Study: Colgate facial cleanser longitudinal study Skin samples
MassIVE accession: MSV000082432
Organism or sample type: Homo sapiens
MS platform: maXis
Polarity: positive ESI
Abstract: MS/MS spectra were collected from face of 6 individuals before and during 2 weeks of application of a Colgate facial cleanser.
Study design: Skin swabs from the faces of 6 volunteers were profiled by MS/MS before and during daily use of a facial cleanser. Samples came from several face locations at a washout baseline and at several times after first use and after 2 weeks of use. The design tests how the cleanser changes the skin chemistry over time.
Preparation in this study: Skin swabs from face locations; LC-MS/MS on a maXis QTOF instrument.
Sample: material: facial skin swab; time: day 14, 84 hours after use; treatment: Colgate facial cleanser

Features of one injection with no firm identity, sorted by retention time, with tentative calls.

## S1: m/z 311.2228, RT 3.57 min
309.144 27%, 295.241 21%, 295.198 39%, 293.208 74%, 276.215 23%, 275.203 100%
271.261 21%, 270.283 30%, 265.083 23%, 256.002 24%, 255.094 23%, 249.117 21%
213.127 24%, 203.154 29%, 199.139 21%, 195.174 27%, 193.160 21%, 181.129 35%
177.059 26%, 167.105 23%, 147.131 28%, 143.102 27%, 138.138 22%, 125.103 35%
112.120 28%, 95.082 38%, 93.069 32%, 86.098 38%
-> Losses from the precursor: 2 H2O to 275.203. By mass alone: 93.069 C7H9+. No formula scored well. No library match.

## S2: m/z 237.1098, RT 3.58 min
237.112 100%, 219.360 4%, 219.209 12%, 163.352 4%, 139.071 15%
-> Ion formula probably C13H17O4+. This scan alone may not settle the call.

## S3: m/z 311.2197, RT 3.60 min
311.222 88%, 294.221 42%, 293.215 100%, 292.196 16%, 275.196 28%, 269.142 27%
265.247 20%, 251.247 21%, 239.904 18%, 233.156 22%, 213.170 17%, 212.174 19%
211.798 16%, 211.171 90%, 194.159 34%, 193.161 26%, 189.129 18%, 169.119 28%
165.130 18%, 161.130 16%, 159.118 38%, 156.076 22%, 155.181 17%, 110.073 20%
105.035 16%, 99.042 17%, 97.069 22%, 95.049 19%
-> Ion formula probably C18H31O4+. This scan alone may not settle the call. Much of the strong signal is not assigned to this ion.

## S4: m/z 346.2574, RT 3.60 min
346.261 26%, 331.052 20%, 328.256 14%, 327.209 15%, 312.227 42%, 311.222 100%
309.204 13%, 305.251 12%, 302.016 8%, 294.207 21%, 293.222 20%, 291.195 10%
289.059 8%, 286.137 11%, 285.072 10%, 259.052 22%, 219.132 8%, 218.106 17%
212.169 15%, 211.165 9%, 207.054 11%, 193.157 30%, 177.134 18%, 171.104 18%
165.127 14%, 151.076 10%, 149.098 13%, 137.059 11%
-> Ion formula probably C18H36NO5+. This scan alone may not settle the call.

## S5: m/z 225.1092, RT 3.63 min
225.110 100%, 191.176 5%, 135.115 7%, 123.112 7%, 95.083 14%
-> C10H18NaO4+; most likely C10H18O4 as [M+Na]+. No structure assigned. Estimated probability 0.72.
Chance of each structure for C10H18O4 [M+Na]+: Dimethyl suberate, COC(=O)CCCCCCC(=O)OC, p=0.10 | not listed, p=0.90

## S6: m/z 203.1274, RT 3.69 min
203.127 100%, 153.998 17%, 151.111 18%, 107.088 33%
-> Composition C10H19O4+; not identified further. This scan alone may not settle the call.

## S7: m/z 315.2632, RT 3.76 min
315.266 24% [C17H35N2O3+ precursor], 213.202 15%, 212.201 100% [C13H26NO+]
-> Tentatively 2-[3-(decanoylamino)propyl-dimethylazaniumyl]acetate, CCCCCCCCCC(=O)NCCC[N+](C)(C)CC(=O)[O-] (C17H34N2O3, [M+H]+). Estimated probability 0.53.
Chance of each structure for C17H34N2O3 [M+H]+: 2-[3-(decanoylamino)propyl-dimethylazaniumyl]acetate, CCCCCCCCCC(=O)NCCC[N+](C)(C)CC(=O)[O-], p=0.53 | not listed, p=0.47

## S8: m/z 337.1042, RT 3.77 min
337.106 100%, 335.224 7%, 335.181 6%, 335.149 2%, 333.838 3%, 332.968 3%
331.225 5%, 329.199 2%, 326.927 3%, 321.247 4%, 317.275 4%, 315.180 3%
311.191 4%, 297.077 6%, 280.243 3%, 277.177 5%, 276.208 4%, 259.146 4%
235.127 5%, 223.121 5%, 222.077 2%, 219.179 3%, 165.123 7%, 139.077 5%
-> Ion formula probably C18H18NaO5+. This ion alone may not settle the call.

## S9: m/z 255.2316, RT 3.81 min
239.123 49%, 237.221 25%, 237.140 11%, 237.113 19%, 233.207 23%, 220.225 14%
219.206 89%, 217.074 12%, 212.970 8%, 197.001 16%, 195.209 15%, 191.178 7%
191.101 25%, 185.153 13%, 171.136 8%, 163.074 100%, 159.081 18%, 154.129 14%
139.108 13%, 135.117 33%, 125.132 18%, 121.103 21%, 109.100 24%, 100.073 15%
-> C16H31O2+; most likely C16H30O2 as [M+H]+. No structure assigned. Much of the strong signal is not assigned to this ion.

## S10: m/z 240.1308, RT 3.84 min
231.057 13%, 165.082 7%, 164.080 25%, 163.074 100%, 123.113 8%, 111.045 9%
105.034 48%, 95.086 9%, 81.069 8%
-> C13H19O4+; most likely C13H18O4 as [M+H]+. No structure assigned. Likely class: Benzene and substituted derivatives. The selected precursor is its M+1 isotope peak. Estimated probability 0.93.

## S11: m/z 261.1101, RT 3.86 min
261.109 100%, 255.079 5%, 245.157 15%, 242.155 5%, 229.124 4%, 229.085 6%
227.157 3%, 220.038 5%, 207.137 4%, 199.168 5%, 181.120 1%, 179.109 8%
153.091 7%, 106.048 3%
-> Ion formula probably C13H18NaO4+. This scan alone may not settle the call.

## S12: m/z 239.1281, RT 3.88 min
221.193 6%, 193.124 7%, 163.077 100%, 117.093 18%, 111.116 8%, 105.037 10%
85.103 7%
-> Ion formula probably C13H19O4+. This scan alone may not settle the call.

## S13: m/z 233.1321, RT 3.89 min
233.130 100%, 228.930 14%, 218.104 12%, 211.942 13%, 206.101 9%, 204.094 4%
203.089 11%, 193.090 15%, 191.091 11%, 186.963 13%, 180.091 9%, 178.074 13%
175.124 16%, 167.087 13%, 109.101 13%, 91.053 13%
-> Composition C18H17+; not identified further. This scan alone may not settle the call.

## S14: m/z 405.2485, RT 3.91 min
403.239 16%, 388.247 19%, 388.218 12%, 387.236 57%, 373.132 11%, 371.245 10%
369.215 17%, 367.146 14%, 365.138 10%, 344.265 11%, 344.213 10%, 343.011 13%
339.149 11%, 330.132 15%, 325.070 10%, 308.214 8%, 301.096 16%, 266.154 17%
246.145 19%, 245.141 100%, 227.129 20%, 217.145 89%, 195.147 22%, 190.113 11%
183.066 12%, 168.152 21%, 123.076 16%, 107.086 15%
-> Losses from the precursor: H2O to 387.236. Candidate ion formulas, none certain: C21H33N4O4+ (score 0.63, explains 68%). If right, neutral C21H32N4O4, [M+H]+. Under C21H33N4O4+: fragment formulas: 387.236 C21H31N4O3+, 266.154 C18H20NO+, 227.129 C13H15N4+, 217.145 C12H17N4+, 195.147 C11H19N2O+, 123.076 C3H11N2O3+, 107.086 C8H11+. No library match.

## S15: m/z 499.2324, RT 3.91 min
497.288 21%, 497.216 6%, 496.245 9%, 465.245 6%, 456.246 6%, 447.273 5%
389.263 4%, 373.207 6%, 355.135 7%, 332.138 8%, 305.090 4%, 297.206 6% [C17H29O4+]
294.179 8%, 285.119 8%, 278.194 7%, 273.114 9%, 263.106 6%, 262.114 29%
261.113 100% [C15H17O4+], 234.095 9%, 222.160 5%, 221.141 7%, 191.083 5%, 189.170 7%
156.074 7%
-> Ion formula probably C26H36NaO8+. This scan alone may not settle the call. Estimated probability 0.64.

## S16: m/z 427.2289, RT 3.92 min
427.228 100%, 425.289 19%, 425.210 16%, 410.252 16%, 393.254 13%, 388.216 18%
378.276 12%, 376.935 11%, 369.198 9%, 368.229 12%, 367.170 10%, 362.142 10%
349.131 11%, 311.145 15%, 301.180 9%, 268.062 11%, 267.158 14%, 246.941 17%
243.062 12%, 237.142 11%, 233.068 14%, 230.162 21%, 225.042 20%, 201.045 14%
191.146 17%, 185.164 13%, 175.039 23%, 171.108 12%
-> Ion formula probably C20H36NaO8+. This scan alone may not settle the call. Much of the strong signal is not assigned to this ion.

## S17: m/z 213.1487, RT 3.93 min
195.137 100% [C12H19O2+], 177.119 24%, 171.115 19%, 168.147 25%, 162.008 17%, 148.163 6%
137.098 5%, 133.101 25% [C10H13+], 131.082 16%, 107.087 8% [C8H11+]
-> C12H21O3+; most likely C12H20O3 as [M+H]+. No structure assigned. Estimated probability 0.74.
Chance of each structure for C12H20O3 [M+H]+: CC1(C)C2CC(O)C1(C)CC21OCCO1, p=0.27 | CC1(C)C2CCC1(C)C1(OCCO1)C2O, p=0.08 | not listed, p=0.65

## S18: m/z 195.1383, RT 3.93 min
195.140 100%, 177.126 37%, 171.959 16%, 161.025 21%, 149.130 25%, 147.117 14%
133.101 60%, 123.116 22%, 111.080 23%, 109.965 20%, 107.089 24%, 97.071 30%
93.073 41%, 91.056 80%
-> By mass alone: 147.117 C11H15+, 133.101 C10H13+. No formula scored well. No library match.

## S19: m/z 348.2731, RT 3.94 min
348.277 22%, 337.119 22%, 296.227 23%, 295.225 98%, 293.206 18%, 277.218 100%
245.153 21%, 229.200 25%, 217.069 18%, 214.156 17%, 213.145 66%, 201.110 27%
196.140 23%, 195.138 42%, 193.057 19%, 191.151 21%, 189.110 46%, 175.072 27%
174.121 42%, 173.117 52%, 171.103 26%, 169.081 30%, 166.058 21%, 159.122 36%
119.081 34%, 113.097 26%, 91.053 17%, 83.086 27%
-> Ion formula probably C18H38NO5+. This spectrum alone may not be enough to confirm it. Much of the strong signal is not assigned to this ion.
